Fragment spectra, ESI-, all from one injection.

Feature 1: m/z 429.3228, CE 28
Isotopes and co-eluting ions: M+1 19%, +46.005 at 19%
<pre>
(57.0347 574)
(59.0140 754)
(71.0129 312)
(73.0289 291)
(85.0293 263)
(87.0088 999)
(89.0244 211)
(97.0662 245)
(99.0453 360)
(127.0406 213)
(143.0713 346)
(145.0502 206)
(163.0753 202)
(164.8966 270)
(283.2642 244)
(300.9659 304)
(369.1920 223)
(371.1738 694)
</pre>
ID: Ion formula probably C24H45O6-. It comes off at 7.1 min.
Peak formulas, by exact mass: m/z 283.2642 C18H35O2- | m/z 145.0502 C6H9O4- | m/z 143.0713 C7H11O3- | m/z 127.0406 C6H7O3- | m/z 99.0453 C5H7O2- | m/z 97.0662 C6H9O- | m/z 89.0244 C3H5O3- | m/z 87.0088 C3H3O3- | m/z 85.0293 C4H5O2- | m/z 73.0289 C3H5O2- | m/z 59.0140 C2H3O2- | m/z 57.0347 C3H5O-

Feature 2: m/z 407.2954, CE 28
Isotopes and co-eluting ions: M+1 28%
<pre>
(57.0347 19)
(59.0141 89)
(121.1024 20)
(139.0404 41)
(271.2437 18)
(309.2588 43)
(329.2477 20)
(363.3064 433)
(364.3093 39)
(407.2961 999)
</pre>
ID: A weak lead: FA 28:8, C28H40O2, [M-H]-. It comes off at 7.1 min.
Peak formulas, by exact mass: m/z 407.2961 C28H39O2- precursor | m/z 363.3064 C27H39- loss of CO2 | m/z 329.2477 C22H33O2- loss of C6H6 | m/z 309.2588 C23H33- loss of C5H6O2 | m/z 271.2437 C20H31- | m/z 121.1024 C9H13- | m/z 59.0141 C2H3O2- | m/z 57.0347 C3H5O-

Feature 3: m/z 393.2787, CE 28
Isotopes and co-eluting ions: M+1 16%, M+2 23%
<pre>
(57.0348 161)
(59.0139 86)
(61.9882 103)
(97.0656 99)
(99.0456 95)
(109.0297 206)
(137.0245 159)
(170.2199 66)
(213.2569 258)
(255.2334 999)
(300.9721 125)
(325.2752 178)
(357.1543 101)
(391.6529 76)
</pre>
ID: By mass alone: 109.0297 C6H5O2-, 99.0456 C5H7O2-, 59.0139 C2H3O2-, 57.0348 C3H5O-. Tentative formulas, best first: C27H37O2- (score 0.13, explains 49%). It comes off at 7.2 min.

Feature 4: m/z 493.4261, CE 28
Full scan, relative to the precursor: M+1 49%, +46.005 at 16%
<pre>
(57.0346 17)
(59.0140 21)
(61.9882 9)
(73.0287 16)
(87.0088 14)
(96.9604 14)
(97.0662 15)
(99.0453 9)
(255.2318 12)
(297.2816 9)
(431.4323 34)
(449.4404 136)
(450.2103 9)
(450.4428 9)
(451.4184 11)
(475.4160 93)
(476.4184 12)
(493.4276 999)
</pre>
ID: Ion formula probably C31H57O4-. Another ion of the same compound would help confirm this. It comes off at 7.2 min.
Peak formulas, by exact mass: m/z 493.4276 C31H57O4- precursor | m/z 475.4160 C31H55O3- loss of H2O | m/z 297.2816 C19H37O2- | m/z 99.0453 C5H7O2- | m/z 97.0662 C6H9O- | m/z 87.0088 C3H3O3- | m/z 73.0287 C3H5O2- | m/z 59.0140 C2H3O2- | m/z 57.0346 C3H5O-

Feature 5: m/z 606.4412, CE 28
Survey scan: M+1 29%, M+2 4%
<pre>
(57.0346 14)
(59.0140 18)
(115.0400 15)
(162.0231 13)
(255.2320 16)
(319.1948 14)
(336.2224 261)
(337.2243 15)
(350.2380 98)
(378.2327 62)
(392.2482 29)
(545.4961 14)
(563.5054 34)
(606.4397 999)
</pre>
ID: By mass alone: 115.0400 C5H7O3-, 59.0140 C2H3O2-, 57.0346 C3H5O-. Tentative formulas, best first: C32H64NO7S- (score 0.45, explains 77%). It comes off at 7.2 min.

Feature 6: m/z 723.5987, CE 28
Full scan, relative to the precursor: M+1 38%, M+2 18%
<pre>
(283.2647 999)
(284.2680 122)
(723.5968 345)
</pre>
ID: Tentative formulas, best first: C40H83O10- (score 0.63, explains 74%). It comes off at 7.2 min.

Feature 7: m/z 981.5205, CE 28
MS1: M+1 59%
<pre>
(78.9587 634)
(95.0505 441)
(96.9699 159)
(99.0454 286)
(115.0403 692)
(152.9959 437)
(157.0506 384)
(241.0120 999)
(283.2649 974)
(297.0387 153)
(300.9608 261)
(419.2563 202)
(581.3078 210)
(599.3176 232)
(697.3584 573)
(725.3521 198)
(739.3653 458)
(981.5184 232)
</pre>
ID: By mass alone: 115.0403 C5H7O3-, 99.0454 C5H7O2-, 95.0505 C6H7O-. It comes off at 7.3 min.

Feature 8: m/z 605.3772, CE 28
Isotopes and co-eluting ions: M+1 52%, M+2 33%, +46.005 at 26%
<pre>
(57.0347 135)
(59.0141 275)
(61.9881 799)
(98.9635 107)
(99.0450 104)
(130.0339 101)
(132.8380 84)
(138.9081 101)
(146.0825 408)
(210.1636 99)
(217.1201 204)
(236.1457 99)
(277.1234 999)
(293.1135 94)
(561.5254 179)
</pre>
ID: By mass alone: 146.0825 C6H12NO3-, 59.0141 C2H3O2-, 57.0347 C3H5O-. It comes off at 7.4 min.

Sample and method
Organism: Mus musculus
MS platform: Thermo Q Exactive HF hybrid Orbitrap
Study design: Lipidomics of liver from wild-type and Cyp2c44 knockout mice on standard chow, testing whether loss of the epoxygenase changes hepatic lipid and fatty acid levels. Liver homogenates were analysed in positive and negative ionisation modes.
Medium: standard chow diet
Material: liver
Study: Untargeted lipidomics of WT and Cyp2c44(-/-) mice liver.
